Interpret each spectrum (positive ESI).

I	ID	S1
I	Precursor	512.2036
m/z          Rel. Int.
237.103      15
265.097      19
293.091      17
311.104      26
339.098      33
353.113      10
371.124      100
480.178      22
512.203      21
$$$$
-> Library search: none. Candidate ion formulas, none certain: C22H36NNaO9P+ 0.22; C26H30N3O8+ 0.12. Precursor loses CH4O to 480.178.

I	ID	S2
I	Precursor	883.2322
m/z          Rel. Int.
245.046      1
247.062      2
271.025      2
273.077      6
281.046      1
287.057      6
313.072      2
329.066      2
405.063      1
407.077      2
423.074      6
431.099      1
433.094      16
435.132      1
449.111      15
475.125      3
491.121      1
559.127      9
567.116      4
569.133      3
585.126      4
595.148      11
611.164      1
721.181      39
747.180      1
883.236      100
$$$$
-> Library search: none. No formula scored well. Precursor loses C6H10O5 to 721.181, C12H20O10 to 559.127.

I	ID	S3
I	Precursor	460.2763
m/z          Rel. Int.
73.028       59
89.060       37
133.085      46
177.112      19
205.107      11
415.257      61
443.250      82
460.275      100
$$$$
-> Ion C19H42NO11+, likely [M+NH4]+ of C19H38O11; structure open. Estimated probability 0.84.
Possible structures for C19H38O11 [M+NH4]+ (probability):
O=COCCOCCOCCOCCOCCOCCOCCOCCOCCO (in silico), p=16%
O=C(O)CCOCCOCCOCCOCCOCCOCCOCCOCCO, p=8%
none of these, p=76%

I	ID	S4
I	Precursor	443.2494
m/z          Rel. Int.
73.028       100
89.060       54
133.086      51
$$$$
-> Ion C19H39O11+, likely [M+H]+ of C19H38O11; structure open. Estimated probability 0.76.
Possible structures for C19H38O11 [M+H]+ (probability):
O=COCCOCCOCCOCCOCCOCCOCCOCCOCCO (in silico), p=17%
O=C(O)CCOCCOCCOCCOCCOCCOCCOCCOCCO, p=5%
none of these, p=78%

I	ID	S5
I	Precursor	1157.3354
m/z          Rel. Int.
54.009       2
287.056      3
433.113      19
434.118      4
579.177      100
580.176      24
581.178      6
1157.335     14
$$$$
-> Tentative composition C54H61O28+. Some main peaks are unassigned, so the spectrum may be mixed.

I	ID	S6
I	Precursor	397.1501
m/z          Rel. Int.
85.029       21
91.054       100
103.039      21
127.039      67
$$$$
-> Fragments: 127.039 C6H7O3+, 103.039 C4H7O3+, 91.054 C7H7+. Tentative composition C19H25O9+. Estimated probability 0.81.
Possible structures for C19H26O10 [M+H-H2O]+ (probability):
CC(O)(CC(=O)O)CC(=O)OCC1OC(OCc2ccccc2)C(O)C(O)C1O, p=27%
none of these, p=73%

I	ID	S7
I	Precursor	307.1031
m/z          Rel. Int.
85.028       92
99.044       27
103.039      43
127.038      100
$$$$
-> Tentative composition C12H19O9+. Estimated probability 0.57.
Possible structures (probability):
CC(O)(CC(=O)O)CC(=O)OCC1OC(O)C(O)C(O)C1O as [M+H-H2O]+, p=30%
CC(O)(CC(=O)O)CC(=O)OC(C)(CC(=O)O)CC(=O)O as [M+H]+, p=7%
CC(O)(CC(=O)O)CC(=O)OC(=O)CC(C)(O)CC(=O)O as [M+H]+, p=5%
none of these, p=58%

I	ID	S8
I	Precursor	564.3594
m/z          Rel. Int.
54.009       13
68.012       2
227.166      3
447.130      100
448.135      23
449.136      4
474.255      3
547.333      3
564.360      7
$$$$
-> Composition C24H54NO13+; not identified further. A better scan would help confirm this. Some main peaks are unassigned, so the spectrum may be mixed.

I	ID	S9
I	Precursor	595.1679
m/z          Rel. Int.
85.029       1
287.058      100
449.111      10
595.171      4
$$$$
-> Composition C27H31O15+; not identified further.

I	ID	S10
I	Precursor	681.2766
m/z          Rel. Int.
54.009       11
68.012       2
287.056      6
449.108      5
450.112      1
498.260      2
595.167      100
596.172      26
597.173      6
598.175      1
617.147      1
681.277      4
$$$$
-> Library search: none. Candidate ion formulas, none certain: C33H45O15+ 0.84. Top candidate: [M+H]+ of C33H44O15.

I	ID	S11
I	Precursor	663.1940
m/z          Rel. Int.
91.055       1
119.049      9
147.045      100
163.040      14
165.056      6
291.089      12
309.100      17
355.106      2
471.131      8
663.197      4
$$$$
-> Ion C31H35O16+, likely [M+H]+ of C31H34O16; structure open. Estimated probability 0.82.

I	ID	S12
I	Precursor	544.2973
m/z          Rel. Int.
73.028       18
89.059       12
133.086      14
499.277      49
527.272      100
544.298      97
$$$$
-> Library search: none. Candidate ion formulas, none certain: C23H46NO13+ 0.86. Top candidate: [M+NH4]+ of C23H42O13. Assuming C23H46NO13+: peaks explained: 527.272 C23H43O13+, 499.277 C22H43O12+, 133.086 C6H13O3+, 89.059 C4H9O2+, 73.028 C3H5O2+. Precursor loses NH3 to 527.272, CH3NO to 499.277.

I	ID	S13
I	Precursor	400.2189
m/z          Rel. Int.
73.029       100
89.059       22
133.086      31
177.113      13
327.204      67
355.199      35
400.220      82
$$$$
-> Main product ions: 355.199 C15H31O9+, 327.204 C14H31O8+, 177.113 C8H17O4+, 133.086 C6H13O3+, 89.059 C4H9O2+, 73.029 C3H5O2+. Tentative composition C16H34NO10+. Estimated probability 0.65.
Possible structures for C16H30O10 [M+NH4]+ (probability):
O=C(O)CCOCCOCCOCCOCCOCCOCCC(=O)O, p=38%
O=COCCOCCOCCOCCOCCOCCOCCOC=O (in silico), p=3%
none of these, p=59%

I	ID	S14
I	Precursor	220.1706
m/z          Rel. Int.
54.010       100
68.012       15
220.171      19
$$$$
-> Ion C14H22NO+, likely [M+H]+ of C14H21NO; structure open. A better scan would help confirm this. Estimated probability 0.91.
Possible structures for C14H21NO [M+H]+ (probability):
4-(4-butylphenyl)morpholine, CCCCc1ccc(N2CCOCC2)cc1, p=13%
4-[4-(2-methylpropyl)phenyl]morpholine, CC(C)Cc1ccc(N2CCOCC2)cc1, p=4%
4-[3-(2-methylpropyl)phenyl]morpholine, CC(C)Cc1cccc(N2CCOCC2)c1, p=3%
none of these, p=80%

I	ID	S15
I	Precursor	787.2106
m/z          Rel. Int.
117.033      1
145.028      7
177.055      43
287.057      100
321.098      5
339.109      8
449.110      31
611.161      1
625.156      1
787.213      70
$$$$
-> Ion C37H39O19+, likely [M+H]+ of C37H38O19; structure open. Class: Flavonoids. Estimated probability 0.78.
Possible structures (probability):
COc1cc(C=CC(=O)OCC2OC(Oc3c(-c4ccc(O)cc4)oc4cc(OC5OC(CO)C(O)C(O)C5O)cc(O)c4c3=O)C(O)C(O)C2O)ccc1O as [M+H]+, p=24%
Cyanidin 3-(6''-ferulylglucoside)-5-glucoside, COc1cc(C=CC(=O)OCC2OC(Oc3cc4c(OC5OC(CO)C(O)C(O)C5O)cc(O)cc4[o+]c3-c3ccc(O)c(O)c3)C(O)C(O)C2O)ccc1O as [M]+, p=4%
COc1cc(C=CC(=O)OCC2OC(Oc3cc4oc(-c5ccc(O)cc5)cc(=O)c4c(O)c3OC3OC(CO)C(O)C(O)C3O)C(O)C(O)C2O)ccc1O as [M+H]+ (in silico), p=3%
none of these, p=69%

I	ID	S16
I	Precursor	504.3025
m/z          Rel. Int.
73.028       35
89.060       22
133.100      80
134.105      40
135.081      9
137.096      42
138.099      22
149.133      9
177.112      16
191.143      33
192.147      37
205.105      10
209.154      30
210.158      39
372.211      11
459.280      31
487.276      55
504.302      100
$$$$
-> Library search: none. No formula scored well. Precursor loses NH3 to 487.276, CH3NO to 459.280. Low-mass fragments fit 149.133 C11H17+, 89.060 C4H9O2+, 73.028 C3H5O2+.

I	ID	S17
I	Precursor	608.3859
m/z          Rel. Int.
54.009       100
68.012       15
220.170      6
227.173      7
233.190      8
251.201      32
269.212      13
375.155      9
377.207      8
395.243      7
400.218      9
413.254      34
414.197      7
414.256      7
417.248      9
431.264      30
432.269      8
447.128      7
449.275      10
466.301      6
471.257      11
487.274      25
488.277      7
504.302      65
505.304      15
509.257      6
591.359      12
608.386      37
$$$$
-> Composition C26H58NO14+; not identified further. A better scan would help confirm this. Estimated probability 0.95.

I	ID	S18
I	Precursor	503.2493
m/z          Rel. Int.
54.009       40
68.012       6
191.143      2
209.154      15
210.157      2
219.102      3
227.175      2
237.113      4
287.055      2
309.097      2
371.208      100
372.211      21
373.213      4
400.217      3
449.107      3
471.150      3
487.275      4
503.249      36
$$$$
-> Ion C24H39O11+, likely [M+H]+ of C24H38O11; structure open. Class: Fatty Acyls. A better scan would help confirm this. Estimated probability 0.93.
Possible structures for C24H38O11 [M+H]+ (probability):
Eriojaposide A, CC1=CC(=O)CC(C)(C)C1C=CC(C)OC1OC(COC2OCC(O)C(O)C2O)C(O)C(O)C1O, p=24%
CC1=CC(=O)CC(C)(C)C1C=CC(C)OC1OC(COC2OC(CO)C(O)C2O)C(O)C(O)C1O, p=9%
3-Oxo-alpha-ionol 9-[apiosyl-(1->6)-glucoside], CC1=CC(=O)CC(C)(C)C1C=CC(C)OC1OC(COC2OCC(O)(CO)C2O)C(O)C(O)C1O, p=7%
none of these, p=60%

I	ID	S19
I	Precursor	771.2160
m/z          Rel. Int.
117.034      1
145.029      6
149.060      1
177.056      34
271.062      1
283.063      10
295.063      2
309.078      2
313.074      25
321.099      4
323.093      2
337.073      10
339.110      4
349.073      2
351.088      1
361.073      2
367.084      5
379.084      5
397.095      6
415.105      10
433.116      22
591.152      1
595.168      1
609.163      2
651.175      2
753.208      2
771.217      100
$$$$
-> Composition C37H39O18+; not identified further. A better scan would help confirm this.
